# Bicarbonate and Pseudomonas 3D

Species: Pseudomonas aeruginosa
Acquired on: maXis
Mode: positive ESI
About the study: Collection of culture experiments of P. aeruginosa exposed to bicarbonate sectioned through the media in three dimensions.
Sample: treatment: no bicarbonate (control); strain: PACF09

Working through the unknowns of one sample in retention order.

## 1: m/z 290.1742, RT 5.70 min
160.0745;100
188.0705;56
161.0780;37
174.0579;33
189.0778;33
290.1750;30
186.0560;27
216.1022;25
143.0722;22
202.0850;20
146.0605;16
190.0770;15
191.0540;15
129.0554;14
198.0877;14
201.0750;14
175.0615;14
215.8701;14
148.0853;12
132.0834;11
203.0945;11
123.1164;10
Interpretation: Tentative composition C17H24NO3+. (p = 0.78).
Assigned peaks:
  123.1164: C9H15+ loss of C8H9NO3
  129.0554: C6H9O3+ loss of C11H15N
  143.0722: C10H9N+•
  146.0605: C9H8NO+ loss of C8H16O2
  160.0745: C10H10NO+ loss of C7H14O2
  188.0705: C11H10NO2+ loss of C6H14O
  189.0778: C11H11NO2+•
  202.0850: C12H12NO2+ loss of C5H12O
  203.0945: C12H13NO2+•
  216.1022: C13H14NO2+ loss of C4H10O
  290.1750: C17H24NO3+ precursor

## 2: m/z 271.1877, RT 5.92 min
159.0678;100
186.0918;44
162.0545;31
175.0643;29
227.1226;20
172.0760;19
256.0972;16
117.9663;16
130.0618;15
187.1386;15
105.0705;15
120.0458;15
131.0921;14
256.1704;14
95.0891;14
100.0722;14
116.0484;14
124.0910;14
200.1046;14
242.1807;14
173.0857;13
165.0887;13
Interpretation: No formula scored well. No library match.

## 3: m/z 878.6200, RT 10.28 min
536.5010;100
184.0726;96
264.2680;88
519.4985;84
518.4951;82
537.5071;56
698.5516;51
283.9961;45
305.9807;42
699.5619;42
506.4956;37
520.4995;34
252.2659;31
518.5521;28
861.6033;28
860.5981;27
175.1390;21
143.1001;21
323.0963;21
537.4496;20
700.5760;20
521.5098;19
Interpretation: Precursor loses C6H12O6 to 698.5516. No formula scored well. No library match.

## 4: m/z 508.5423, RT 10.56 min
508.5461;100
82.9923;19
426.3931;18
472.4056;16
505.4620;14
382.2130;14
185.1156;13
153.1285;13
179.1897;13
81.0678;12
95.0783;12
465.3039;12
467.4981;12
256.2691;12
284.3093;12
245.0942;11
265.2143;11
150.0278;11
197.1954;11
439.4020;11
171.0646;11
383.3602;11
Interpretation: Tentative composition C34H70NO+. This scan alone may not settle the call. Much of the strong signal is not assigned to this ion.

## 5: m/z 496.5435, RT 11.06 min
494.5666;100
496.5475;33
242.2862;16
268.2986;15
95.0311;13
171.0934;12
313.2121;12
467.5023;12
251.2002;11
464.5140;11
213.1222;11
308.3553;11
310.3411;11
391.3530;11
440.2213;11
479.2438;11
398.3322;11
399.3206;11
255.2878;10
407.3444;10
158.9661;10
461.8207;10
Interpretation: Precursor loses CH4O to 464.5140. No formula scored well. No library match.

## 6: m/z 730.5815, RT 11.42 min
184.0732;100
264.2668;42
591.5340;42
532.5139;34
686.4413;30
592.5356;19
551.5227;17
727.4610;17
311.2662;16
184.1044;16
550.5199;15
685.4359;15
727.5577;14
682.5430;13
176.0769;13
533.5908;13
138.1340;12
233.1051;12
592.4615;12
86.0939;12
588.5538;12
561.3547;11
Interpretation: Precursor loses C6H12O6 to 550.5199. No formula scored well. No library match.

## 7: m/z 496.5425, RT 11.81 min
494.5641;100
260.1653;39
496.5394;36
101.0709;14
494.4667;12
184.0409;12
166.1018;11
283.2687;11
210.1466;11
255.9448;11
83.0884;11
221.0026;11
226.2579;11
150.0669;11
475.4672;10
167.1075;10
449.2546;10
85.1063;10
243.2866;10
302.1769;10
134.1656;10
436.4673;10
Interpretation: Small ions: 101.0709 C4H9N2O+. No formula scored well. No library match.

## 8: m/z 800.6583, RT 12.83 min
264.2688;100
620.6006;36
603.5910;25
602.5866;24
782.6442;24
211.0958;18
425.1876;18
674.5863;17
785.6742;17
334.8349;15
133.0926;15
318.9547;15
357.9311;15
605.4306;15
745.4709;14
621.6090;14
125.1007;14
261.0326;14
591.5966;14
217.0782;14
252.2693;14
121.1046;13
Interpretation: Tentatively the lipid HexCer 40:1;O3 (C46H89NO9, [M+H]+).
